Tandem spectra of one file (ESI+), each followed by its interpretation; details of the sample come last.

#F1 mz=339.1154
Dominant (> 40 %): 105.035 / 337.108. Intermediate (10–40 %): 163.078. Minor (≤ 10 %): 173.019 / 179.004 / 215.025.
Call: Tentatively Diethylene glycol dibenzoate, O=C(OCCOCCOC(=O)c1ccccc1)c1ccccc1 (C18H18O5, [M+Na]+). The selected precursor is its M+2 isotope peak. Estimated probability 0.55. It comes off at 1.4 min.

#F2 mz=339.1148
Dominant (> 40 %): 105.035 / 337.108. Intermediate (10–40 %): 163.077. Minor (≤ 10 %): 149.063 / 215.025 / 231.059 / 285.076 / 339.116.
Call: Tentatively Diethylene glycol dibenzoate, O=C(OCCOCCOC(=O)c1ccccc1)c1ccccc1 (C18H18O5, [M+Na]+). The selected precursor is its M+2 isotope peak. Estimated probability 0.56. It comes off at 1.4 min.

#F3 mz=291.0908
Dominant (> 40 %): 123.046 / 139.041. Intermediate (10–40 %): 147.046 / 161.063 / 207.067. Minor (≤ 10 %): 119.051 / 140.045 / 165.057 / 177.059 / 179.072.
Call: Candidate ion formulas, none certain: C13H15N4O2S+ 0.36. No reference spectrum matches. It comes off at 1.5 min.

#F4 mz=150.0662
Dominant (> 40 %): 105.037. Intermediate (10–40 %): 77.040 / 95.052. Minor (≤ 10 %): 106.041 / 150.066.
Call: Likely formula C7H7N3O ([M+H]+, ion C7H8N3O+). Some main peaks are unassigned, so the spectrum may be mixed. It comes off at 1.7 min.

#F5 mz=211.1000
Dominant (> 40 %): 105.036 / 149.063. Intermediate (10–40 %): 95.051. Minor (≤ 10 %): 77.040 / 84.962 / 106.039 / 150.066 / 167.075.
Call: Candidate ion formulas, none certain: C8H19O4S+ 0.28. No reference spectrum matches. It comes off at 1.7 min.

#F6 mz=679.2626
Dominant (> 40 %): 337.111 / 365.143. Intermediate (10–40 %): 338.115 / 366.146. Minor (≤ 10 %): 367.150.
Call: Candidate ion formulas, none certain: C33H43O15+ 0.27. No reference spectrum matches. It comes off at 1.8 min.

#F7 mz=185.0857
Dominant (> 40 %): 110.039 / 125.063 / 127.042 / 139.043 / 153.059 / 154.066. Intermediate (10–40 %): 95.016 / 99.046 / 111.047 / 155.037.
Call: Losses from the precursor: CH4O to 153.059, C2H6O to 139.043. No formula scored well. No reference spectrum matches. It comes off at 2.2 min.

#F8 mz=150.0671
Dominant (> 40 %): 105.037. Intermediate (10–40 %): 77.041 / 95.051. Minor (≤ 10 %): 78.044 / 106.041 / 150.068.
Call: Likely formula C7H7N3O ([M+H]+, ion C7H8N3O+). Some main peaks are unassigned, so the spectrum may be mixed. It comes off at 2.3 min.

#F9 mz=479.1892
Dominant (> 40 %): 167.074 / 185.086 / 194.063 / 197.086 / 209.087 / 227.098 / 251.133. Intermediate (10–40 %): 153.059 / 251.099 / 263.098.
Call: No formula scored well. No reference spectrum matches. It comes off at 2.5 min.

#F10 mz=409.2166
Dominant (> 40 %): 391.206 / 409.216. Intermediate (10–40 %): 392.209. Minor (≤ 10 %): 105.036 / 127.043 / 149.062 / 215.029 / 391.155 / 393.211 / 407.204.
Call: Losses from the precursor: H2O to 391.206. Best ion formula, uncertain: C24H29N2O4+. Estimated probability 0.67. It comes off at 2.7 min.

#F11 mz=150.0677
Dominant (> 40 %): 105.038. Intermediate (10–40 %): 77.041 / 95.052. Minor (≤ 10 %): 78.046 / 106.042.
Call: Best ion formula, uncertain: C7H8N3O+. A better scan would help confirm this. Some main peaks are unassigned, so the spectrum may be mixed. It comes off at 2.8 min.

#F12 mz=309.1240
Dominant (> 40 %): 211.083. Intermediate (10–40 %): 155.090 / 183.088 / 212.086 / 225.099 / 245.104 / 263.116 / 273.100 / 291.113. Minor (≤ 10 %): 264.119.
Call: Losses from the precursor: H2O to 291.113, 2 H2O to 273.100, CH2O2 to 263.116. No formula scored well. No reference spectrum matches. It comes off at 3.1 min.

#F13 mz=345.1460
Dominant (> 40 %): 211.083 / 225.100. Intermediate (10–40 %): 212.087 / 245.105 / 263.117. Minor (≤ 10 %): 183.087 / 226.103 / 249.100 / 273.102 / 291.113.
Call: Best ion formula, uncertain: C16H22N2NaO5+. Another ion of the same compound would help confirm this. Estimated probability 0.76. It comes off at 3.1 min.

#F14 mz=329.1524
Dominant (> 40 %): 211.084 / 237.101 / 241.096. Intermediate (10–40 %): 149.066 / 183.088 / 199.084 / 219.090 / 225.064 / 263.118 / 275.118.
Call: Losses from the precursor: 3 H2O to 275.118. No formula scored well. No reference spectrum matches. It comes off at 3.5 min.

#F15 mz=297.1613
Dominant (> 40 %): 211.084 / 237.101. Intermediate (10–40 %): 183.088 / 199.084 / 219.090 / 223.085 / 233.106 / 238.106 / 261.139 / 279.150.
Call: Losses from the precursor: H2O to 279.150, 2 H2O to 261.139. Best ion formula, uncertain: C18H21N2O2+. A better scan would help confirm this. Estimated probability 0.65. It comes off at 3.6 min.

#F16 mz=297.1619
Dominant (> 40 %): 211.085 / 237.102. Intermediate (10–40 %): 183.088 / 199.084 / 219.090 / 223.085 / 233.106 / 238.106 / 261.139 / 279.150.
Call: Losses from the precursor: H2O to 279.150, 2 H2O to 261.139. Best ion formula, uncertain: C18H21N2O2+. A better scan would help confirm this. Estimated probability 0.60. It comes off at 3.7 min.

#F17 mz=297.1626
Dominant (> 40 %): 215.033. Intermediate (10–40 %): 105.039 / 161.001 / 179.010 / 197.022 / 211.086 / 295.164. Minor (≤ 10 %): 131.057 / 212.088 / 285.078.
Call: Best ion formula, uncertain: C18H21N2O2+. A better scan would help confirm this. Some main peaks are unassigned, so the spectrum may be mixed. It comes off at 3.9 min.

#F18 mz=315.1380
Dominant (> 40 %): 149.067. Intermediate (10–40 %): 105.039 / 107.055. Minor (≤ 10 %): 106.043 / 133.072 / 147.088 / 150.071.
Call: Candidate ion formulas, none certain: C14H23N2O4S+ 0.15. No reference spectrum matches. It comes off at 4.0 min.

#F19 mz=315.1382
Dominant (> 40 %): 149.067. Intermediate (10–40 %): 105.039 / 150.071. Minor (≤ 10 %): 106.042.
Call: Candidate ion formulas, none certain: C14H23N2O4S+ 0.09. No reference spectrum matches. It comes off at 4.3 min.

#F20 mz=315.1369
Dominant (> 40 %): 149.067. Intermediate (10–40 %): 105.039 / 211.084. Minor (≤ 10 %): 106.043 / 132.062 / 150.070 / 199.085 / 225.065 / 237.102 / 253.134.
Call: Best ion formula, uncertain: C17H19N2O4+. A better scan would help confirm this. Estimated probability 0.68. It comes off at 4.3 min.

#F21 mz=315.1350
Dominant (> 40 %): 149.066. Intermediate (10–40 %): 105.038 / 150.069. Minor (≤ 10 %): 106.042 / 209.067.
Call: Best ion formula, uncertain: C17H19N2O4+. A better scan would help confirm this. Some main peaks are unassigned, so the spectrum may be mixed. It comes off at 4.6 min.

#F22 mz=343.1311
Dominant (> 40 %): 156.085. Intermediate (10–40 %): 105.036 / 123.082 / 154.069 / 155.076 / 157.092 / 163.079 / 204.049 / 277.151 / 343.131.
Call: Best ion formula, uncertain: C13H24N2NaO5S+. This spectrum alone may not be enough to confirm it. Estimated probability 0.62. It comes off at 4.9 min.

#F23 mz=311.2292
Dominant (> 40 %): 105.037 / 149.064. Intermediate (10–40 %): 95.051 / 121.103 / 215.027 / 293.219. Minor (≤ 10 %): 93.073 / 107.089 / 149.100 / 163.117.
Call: Losses from the precursor: H2O to 293.219. Low-mass fragments fit 121.103 C9H13+. No formula scored well. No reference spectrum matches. It comes off at 4.9 min.

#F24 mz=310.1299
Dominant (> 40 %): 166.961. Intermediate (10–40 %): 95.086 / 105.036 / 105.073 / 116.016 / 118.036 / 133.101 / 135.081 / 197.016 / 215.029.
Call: Low-mass fragments fit 95.086 C7H11+. Candidate ion formulas, none certain: C16H24NOS2+ 0.15. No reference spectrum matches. It comes off at 5.1 min.

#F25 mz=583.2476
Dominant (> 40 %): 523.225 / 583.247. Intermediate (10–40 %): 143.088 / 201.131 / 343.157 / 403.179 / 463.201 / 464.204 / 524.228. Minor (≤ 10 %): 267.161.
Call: Losses from the precursor: C2H4O2 to 523.225, C6H12O6 to 403.179. No formula scored well. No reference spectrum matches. It comes off at 5.1 min.

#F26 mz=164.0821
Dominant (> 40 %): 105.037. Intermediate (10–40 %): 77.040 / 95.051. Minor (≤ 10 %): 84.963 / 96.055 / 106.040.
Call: Best ion formula, uncertain: C8H10N3O+. Some main peaks are unassigned, so the spectrum may be mixed. It comes off at 5.1 min.

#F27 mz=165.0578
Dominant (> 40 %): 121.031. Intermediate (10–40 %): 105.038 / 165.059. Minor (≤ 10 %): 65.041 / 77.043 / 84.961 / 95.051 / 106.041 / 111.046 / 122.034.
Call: Low-mass fragments fit 111.046 C6H7O2+. Candidate ion formulas, none certain: C6H13O3S+ 0.54. Top candidate: [M+H]+ of C6H12O3S. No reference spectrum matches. It comes off at 5.1 min.

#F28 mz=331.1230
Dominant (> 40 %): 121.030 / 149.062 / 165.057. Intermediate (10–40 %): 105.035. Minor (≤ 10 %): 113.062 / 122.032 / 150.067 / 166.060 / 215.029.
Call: Candidate ion formulas, none certain: C16H19N4O2S+ 0.60. Top candidate: [M+H]+ of C16H18N4O2S. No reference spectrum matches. It comes off at 5.2 min.

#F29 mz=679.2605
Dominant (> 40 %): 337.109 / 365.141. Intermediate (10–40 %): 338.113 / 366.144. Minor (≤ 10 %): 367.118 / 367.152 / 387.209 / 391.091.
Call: Candidate ion formulas, none certain: C33H43O15+ 0.48. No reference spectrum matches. It comes off at 5.2 min.

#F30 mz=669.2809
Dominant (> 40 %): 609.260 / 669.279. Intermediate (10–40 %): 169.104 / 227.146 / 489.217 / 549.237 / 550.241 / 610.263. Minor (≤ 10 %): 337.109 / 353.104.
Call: Losses from the precursor: C2H4O2 to 609.260, C6H12O6 to 489.217. Best ion formula, uncertain: C30H46NaO15+. A better scan would help confirm this. Estimated probability 0.66. It comes off at 5.3 min.

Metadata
Source: Homo sapiens
Acquired on: maXis
Preparation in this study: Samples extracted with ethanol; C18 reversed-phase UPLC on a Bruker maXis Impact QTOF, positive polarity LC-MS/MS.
Clinical group: healthy late preterm infant
Material: oral cavity swab
Method: C18 RP-UPLC maXis Impact positive mode
Repository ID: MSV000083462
